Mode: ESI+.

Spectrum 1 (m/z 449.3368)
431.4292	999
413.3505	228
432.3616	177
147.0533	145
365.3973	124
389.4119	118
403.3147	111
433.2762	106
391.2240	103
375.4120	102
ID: Tentative composition C26H45N2O4+. A better scan would help confirm this. Much of the strong signal is not assigned to this ion. It comes off at 11.8 min.

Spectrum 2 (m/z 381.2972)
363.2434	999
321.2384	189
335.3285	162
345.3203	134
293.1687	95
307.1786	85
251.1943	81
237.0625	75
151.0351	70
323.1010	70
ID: Tentative composition C21H42NaO4+. A better scan would help confirm this. Much of the strong signal is not assigned to this ion. It comes off at 11.8 min.

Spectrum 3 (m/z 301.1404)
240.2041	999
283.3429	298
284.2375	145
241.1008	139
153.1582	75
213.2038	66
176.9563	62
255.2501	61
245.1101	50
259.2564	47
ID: Ion formula C16H22NaO4+; adduct and structure open. A better scan would help confirm this. Much of the strong signal is not assigned to this ion. It comes off at 11.8 min.

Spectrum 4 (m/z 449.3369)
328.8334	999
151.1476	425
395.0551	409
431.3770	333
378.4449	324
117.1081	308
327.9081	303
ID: Tentative composition C26H45N2O4+. A better scan would help confirm this. It comes off at 11.9 min.

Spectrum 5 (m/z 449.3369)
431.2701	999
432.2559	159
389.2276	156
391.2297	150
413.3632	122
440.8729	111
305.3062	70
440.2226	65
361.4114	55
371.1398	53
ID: Tentative composition C26H45N2O4+. A better scan would help confirm this. Much of the strong signal is not assigned to this ion. It comes off at 11.9 min.

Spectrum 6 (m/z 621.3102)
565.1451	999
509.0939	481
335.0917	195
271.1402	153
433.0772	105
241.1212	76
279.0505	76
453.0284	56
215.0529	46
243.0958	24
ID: Ion formula C33H51O7P2+; adduct and structure open. A better scan would help confirm this. Much of the strong signal is not assigned to this ion. It comes off at 12.0 min.

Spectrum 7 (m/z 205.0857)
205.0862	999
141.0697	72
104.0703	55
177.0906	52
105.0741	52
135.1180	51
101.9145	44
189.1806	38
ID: Tentative composition C12H13O3+. It comes off at 12.0 min.

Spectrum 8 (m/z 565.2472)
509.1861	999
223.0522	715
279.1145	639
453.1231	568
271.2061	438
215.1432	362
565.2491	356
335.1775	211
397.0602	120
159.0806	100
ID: Tentative composition C29H43O7P2+. It comes off at 12.1 min.
Assigned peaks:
- m/z 159.0806 C11H11O+
- m/z 215.1432 C15H19O+
- m/z 223.0522 C11H12O3P+
- m/z 271.2061 C19H27O+
- m/z 279.1145 C15H20O3P+
- m/z 335.1775 C19H28O3P+
- m/z 397.0602 C17H19O7P2+
- m/z 453.1231 C21H27O7P2+
- m/z 509.1861 C25H35O7P2+ (loss of C4H8)
- m/z 565.2491 C29H43O7P2+ (precursor)

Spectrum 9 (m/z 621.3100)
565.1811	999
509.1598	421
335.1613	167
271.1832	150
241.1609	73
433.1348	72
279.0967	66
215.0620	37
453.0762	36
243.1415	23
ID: Ion formula C33H51O7P2+; adduct and structure open. A better scan would help confirm this. Much of the strong signal is not assigned to this ion. It comes off at 12.1 min.

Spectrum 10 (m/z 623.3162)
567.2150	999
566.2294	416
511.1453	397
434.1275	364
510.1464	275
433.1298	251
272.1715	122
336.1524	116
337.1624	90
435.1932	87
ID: Tentative composition C33H51O7P2+. What was isolated is the M+2 isotope of that ion. It comes off at 12.1 min.

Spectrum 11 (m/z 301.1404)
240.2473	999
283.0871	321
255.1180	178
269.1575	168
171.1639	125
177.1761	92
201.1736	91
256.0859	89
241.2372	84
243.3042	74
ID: Ion formula C16H22NaO4+; adduct and structure open. A better scan would help confirm this. Much of the strong signal is not assigned to this ion. It comes off at 12.1 min.

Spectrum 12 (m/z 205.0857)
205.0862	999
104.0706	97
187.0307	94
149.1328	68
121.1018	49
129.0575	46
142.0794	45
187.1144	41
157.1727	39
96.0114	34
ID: Tentative composition C12H13O3+. A better scan would help confirm this. It comes off at 12.1 min.

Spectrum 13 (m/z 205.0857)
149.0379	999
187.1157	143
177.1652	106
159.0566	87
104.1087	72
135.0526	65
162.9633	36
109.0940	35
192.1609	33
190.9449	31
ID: Likely formula C12H12O3 ([M+H]+, ion C12H13O3+). It comes off at 12.2 min.

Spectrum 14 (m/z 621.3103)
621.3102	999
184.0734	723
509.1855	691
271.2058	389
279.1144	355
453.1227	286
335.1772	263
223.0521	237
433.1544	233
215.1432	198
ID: Formula candidates: C33H51O7P2+, score 0.10. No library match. It comes off at 12.3 min.

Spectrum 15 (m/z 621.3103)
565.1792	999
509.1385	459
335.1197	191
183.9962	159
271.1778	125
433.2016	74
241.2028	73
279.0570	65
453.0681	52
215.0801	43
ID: Ion formula C33H51O7P2+; adduct and structure open. A better scan would help confirm this. Much of the strong signal is not assigned to this ion. It comes off at 12.3 min.

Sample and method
Organism or sample type: Homo sapiens
MS platform: LTQ Velos ETD
Material: blood plasma
Clinical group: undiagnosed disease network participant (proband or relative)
Method: LC-MS/MS lipidomics positive mode
Title: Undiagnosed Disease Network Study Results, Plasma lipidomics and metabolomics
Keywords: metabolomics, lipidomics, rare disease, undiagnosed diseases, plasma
